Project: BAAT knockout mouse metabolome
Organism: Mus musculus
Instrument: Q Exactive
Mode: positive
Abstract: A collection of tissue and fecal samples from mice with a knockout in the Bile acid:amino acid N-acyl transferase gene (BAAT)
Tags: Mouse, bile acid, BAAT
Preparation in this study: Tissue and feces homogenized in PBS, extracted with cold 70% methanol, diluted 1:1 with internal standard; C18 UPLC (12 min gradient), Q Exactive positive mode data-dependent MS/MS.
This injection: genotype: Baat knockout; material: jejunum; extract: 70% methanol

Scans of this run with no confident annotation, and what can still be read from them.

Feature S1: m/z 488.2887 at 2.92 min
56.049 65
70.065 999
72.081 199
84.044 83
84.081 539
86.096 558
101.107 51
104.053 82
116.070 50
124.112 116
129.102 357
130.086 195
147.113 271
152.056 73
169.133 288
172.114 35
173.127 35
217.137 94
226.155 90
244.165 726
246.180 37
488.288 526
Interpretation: Ion formula probably C22H42N5O5S+. Likely class: Polypeptides.
Peak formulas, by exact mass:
  56.049: C3H6N+
  70.065: C4H8N+
  72.081: C4H10N+
  84.044: C4H6NO+
  84.081: C5H10N+
  86.096: C5H12N+
  101.107: C5H13N2+
  104.053: C4H10NS+
  116.070: C5H10NO2+
  124.112: C8H14N+
  129.102: C6H13N2O+
  130.086: C6H12NO2+
  147.113: C6H15N2O2+
  152.056: C5H6N5O+
  169.133: C9H17N2O+
  217.137: C10H21N2OS+
  226.155: C11H20N3O2+
  244.165: C11H22N3O3+
  488.288: precursor

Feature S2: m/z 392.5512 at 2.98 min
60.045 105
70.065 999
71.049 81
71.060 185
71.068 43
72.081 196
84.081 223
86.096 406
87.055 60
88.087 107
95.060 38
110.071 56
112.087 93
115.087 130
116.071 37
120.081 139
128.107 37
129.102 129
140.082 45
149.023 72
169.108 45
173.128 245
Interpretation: By mass alone: 173.128 C8H17N2O2+, 129.102 C6H13N2O+, 120.081 C8H10N+, 115.087 C5H11N2O+, 112.087 C5H10N3+, 110.071 C5H8N3+, 88.087 C3H10N3+, 87.055 C3H7N2O+, 86.096 C5H12N+, 84.081 C5H10N+, 72.081 C4H10N+, 71.060 C3H7N2+, 71.049 C4H7O+, 70.065 C4H8N+, 60.045 C2H6NO+. Often a marker: 86.096 (leucine or isoleucine immonium), 84.081 (lysine or pipecolate immonium), 70.065 (proline immonium); isomers are possible.

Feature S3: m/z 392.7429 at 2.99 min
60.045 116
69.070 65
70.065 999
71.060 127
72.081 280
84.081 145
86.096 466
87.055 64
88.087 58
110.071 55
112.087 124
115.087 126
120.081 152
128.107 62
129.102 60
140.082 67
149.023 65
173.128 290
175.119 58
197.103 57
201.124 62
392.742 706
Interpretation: By mass alone: 173.128 C8H17N2O2+, 140.082 C6H10N3O+, 129.102 C6H13N2O+, 128.107 C7H14NO+, 120.081 C8H10N+, 115.087 C5H11N2O+, 112.087 C5H10N3+, 110.071 C5H8N3+, 88.087 C3H10N3+, 87.055 C3H7N2O+, 86.096 C5H12N+, 84.081 C5H10N+, 72.081 C4H10N+, 71.060 C3H7N2+, 70.065 C4H8N+, 69.070 C5H9+, 60.045 C2H6NO+. Often a marker: 120.081 (phenylalanine immonium), 86.096 (leucine or isoleucine immonium), 70.065 (proline immonium); isomers are possible.
